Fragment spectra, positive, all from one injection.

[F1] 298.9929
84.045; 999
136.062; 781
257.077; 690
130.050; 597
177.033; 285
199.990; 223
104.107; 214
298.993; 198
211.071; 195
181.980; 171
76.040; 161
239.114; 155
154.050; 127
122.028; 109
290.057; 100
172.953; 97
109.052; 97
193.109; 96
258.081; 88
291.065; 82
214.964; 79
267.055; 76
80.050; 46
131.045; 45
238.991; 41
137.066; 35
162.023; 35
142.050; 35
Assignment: Low-mass fragments fit 84.045 C4H6NO+, 76.040 C2H6NO2+. Possible markers: 84.045 (glutamate or glutamine fragment). Eluted at 17 s.

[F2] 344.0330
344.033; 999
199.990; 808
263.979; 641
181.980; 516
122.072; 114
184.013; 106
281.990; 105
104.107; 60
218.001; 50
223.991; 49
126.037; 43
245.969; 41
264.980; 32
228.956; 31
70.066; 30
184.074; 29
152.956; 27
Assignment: Losses from the precursor: C6H10O5 to 181.980. Low-mass fragments fit 122.072 C6H8N3+, 104.107 C5H14NO+. Eluted at 18 s.

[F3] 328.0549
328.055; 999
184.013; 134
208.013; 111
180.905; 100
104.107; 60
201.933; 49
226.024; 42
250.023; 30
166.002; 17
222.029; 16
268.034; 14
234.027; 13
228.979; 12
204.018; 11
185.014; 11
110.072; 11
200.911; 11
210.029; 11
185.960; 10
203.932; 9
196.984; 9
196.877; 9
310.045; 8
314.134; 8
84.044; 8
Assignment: Losses from the precursor: C2H4O2 to 268.034, C6H10O5 to 166.002. Low-mass fragments fit 110.072 C5H8N3+, 104.107 C5H14NO+, 84.044 C4H6NO+. Possible markers: 104.107 (choline). Eluted at 15 s.

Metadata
Species: Mus musculus
MS platform: Q Exactive
Method: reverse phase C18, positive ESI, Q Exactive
Extract: methanol-water (1:1)
Data set: ABX 3D Mouse Plates 1-16
Accession: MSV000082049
